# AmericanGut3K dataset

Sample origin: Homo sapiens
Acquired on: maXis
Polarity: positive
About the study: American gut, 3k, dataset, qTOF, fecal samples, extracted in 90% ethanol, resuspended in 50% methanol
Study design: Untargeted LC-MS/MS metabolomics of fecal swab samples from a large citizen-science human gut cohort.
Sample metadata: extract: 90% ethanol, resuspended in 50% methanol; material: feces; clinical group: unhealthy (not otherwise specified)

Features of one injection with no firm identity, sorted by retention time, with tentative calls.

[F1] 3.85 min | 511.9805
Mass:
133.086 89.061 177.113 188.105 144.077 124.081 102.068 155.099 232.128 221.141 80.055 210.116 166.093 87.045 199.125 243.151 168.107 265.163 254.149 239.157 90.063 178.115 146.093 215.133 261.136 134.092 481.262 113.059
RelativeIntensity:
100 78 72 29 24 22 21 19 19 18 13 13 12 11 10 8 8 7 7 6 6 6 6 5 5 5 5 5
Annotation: Small ions: 146.093 C5H12N3O2+, 144.077 C5H10N3O2+, 89.061 C4H9O2+, 87.045 C4H7O2+.

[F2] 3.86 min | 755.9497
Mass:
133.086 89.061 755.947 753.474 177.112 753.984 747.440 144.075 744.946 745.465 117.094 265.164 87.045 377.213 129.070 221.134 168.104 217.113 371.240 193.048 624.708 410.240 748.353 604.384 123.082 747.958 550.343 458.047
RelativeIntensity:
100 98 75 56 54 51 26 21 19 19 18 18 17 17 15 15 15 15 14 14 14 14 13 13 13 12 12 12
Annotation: Small ions: 89.061 C4H9O2+, 87.045 C4H7O2+.

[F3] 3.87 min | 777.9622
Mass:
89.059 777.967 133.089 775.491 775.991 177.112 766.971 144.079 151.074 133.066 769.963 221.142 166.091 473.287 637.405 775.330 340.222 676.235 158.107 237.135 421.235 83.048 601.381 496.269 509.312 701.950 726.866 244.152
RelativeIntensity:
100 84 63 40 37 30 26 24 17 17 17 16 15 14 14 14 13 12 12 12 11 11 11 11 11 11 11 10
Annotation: Small ions: 89.059 C4H9O2+.

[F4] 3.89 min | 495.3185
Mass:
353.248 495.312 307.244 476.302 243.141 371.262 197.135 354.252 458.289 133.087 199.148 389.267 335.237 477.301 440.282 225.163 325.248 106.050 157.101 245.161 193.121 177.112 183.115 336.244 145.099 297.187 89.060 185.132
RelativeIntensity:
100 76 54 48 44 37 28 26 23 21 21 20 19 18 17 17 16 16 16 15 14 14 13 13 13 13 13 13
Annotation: Small ions: 106.050 C3H8NO3+, 89.060 C4H9O2+.

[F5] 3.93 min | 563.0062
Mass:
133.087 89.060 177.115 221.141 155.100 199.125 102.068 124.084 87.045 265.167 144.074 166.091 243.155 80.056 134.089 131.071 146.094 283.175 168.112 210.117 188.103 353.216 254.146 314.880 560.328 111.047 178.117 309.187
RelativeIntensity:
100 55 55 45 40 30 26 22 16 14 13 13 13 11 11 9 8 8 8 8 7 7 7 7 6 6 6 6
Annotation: Small ions: 89.060 C4H9O2+, 87.045 C4H7O2+.

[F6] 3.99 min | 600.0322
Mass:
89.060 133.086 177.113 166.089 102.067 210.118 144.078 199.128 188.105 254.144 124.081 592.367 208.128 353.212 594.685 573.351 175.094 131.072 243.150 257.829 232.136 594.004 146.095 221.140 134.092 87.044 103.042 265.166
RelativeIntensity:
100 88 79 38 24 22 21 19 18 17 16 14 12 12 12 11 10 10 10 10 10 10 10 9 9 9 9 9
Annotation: Small ions: 89.060 C4H9O2+, 87.044 C4H7O2+.

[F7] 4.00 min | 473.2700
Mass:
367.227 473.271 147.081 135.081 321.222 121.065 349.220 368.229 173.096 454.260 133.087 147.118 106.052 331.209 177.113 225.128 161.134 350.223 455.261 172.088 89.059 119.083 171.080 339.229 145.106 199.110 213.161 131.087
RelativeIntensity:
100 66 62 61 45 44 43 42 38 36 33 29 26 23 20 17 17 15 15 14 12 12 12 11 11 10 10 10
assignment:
- [C20H37N6O7+ precursor] [C10H11O+] [C9H11O+] - [C8H9O+] [C13H29N6O5+ loss of C7H8O2] - [C12H13O+] - - [C11H15+] - [C13H27N6O4+ loss of C7H10O3] [C8H17O4+] [C16H17O+] [C12H17+] - - [C10H10N3+] - - [C10H9N3+•] - - [C12H13N3+•] [C11H21N2O2+] [C10H11+]
Annotation: Ion formula probably C20H37N6O7+. The call may need more than this one scan.

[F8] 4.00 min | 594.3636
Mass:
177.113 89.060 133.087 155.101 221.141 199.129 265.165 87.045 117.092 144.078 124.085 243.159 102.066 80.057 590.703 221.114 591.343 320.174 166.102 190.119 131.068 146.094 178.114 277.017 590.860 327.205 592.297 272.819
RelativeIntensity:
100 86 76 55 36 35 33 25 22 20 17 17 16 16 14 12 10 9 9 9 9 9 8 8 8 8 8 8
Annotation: Small ions: 117.092 C6H13O2+, 102.066 C3H8N3O+, 89.060 C4H9O2+, 87.045 C4H7O2+.

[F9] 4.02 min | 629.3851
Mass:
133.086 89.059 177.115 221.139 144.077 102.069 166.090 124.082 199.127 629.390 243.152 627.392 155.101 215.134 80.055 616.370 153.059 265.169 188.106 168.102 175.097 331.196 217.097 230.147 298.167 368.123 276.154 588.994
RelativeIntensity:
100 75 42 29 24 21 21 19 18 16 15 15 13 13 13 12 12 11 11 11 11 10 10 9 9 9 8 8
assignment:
- [C4H9O2+] - [C10H21O5+] - - - - - [C33H57O11+ precursor] - - - - - - - - - - [C8H15O4+] - - - - - - -
Annotation: Ion formula probably C33H57O11+. The call may need more than this one scan.

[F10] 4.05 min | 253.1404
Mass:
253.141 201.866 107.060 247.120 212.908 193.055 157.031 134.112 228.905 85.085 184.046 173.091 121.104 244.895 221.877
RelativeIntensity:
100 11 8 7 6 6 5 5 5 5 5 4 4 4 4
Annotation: Ion formula probably C12H22NaO4+. A better scan would help confirm this.

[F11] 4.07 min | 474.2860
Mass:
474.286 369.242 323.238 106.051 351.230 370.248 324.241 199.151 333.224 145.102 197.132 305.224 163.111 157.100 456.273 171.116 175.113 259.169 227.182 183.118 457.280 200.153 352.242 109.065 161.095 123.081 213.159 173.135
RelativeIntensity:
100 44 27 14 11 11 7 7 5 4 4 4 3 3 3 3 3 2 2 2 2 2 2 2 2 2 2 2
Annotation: Small ions: 145.102 C11H13+, 106.051 C3H8NO3+.

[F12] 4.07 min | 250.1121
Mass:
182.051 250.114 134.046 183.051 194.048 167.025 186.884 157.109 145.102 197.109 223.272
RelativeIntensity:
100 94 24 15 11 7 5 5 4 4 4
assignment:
[C6H8N5S+ loss of C5H8] [C11H16N5S+ precursor] [C5H4N5+ loss of C6H12S] - - - - - - - -
Annotation: Likely formula C11H15N5S ([M+H]+, ion C11H16N5S+). A better scan would help confirm this.
Chance of each structure for C11H15N5S [M+H]+: N-(3-methylbut-2-enyl)-2-methylsulfanyl-7H-purin-6-amine, CSc1nc(NCC=C(C)C)c2[nH]cnc2n1 (0.17); other (0.83)

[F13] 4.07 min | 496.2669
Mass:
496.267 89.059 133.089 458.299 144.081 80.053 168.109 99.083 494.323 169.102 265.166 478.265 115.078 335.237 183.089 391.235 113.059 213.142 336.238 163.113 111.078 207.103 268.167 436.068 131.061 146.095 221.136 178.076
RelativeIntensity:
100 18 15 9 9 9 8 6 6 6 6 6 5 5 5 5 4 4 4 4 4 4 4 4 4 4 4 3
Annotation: The ion is C27H39NNaO6+. This ion alone may not settle the call.

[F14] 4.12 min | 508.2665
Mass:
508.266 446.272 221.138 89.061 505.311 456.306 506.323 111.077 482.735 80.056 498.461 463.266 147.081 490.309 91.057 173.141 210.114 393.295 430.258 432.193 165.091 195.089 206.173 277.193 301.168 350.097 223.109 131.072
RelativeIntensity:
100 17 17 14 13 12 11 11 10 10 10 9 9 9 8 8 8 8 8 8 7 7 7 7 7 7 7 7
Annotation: The ion is C28H39NNaO6+. This ion alone may not settle the call.

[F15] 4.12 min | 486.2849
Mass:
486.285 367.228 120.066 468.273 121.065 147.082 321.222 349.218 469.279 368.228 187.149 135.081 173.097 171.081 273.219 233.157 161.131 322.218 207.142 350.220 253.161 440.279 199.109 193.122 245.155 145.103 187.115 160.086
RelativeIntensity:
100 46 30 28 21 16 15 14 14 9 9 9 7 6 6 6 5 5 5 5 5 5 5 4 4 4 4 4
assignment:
[C28H40NO6+ precursor] [C24H31O3+ loss of C4H9NO3] [C4H10NO3+] - [C8H9O+] [C10H11O+] [C23H29O+ loss of C5H11NO5] [C24H29O2+ loss of C4H11NO4] - - [C14H19+] [C9H11O+] [C12H13O+] [C12H11O+] - - - [C22H28NO+ loss of C6H12O5] - - [C18H21O+] [C27H38NO4+ loss of CH2O2] - - [C16H21O2+] - - -
Annotation: Likely formula C28H39NO6 ([M+H]+, ion C28H40NO6+).

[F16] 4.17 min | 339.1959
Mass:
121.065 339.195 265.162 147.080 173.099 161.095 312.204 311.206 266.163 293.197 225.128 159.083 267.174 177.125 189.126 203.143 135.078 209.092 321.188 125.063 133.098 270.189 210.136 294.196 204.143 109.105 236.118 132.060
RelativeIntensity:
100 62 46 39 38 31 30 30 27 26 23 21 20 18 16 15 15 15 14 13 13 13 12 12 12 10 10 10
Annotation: The ion is C22H27O3+. A better scan would help confirm this.

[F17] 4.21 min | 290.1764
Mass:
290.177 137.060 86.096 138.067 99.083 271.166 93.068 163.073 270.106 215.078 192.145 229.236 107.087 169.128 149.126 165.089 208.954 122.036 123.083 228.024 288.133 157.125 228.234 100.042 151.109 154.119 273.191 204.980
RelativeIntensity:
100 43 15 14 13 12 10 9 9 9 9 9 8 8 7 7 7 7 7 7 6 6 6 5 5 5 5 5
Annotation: Small ions: 107.087 C8H11+, 86.096 C5H12N+.

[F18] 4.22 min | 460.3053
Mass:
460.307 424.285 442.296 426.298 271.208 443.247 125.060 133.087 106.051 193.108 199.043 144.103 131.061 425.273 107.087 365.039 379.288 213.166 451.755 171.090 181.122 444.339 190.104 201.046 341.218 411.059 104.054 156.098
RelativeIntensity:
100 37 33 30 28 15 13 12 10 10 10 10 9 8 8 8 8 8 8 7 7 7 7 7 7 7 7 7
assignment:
[C27H42NO5+ precursor] [C27H38NO3+ loss of 2 H2O] [C27H40NO4+ loss of H2O] - [C19H27O+ loss of C8H15NO4] - [C7H9O2+] - [C3H8NO3+] [C8H17O5+] - [C7H14NO2+] - [C27H37O4+ loss of H2O + NH3] [C8H11+] - [C23H39O4+ loss of C4H3NO] [C16H21+] - - [C11H17O2+] - - - [C25H27N+•] - - -
Annotation: Ion formula probably C27H42NO5+.
Chance of each structure for C27H41NO5 [M+H]+: CCCCN=CC12CCC(O)CC1(O)CCC1C2CCC2(C)C(C3C=CC(=O)O3)CCC12O (0.14); other (0.86)

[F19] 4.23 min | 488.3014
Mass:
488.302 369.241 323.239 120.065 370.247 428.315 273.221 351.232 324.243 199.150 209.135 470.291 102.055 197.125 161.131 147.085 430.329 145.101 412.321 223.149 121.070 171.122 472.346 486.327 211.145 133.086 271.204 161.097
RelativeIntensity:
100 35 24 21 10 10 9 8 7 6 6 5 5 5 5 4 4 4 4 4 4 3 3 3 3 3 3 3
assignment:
[C28H42NO6+ precursor] - [C23H31O+ loss of C5H11NO5] [C4H10NO3+] - - [C19H29O+] [C24H31O2+ loss of C4H11NO4] - [C15H19+] [C16H17+] [C28H40NO5+ loss of H2O] [C4H8NO2+] - - - - [C11H13+] - [C17H19+] - - - - - - - [C11H13O+]
Annotation: Ion formula probably C28H42NO6+.
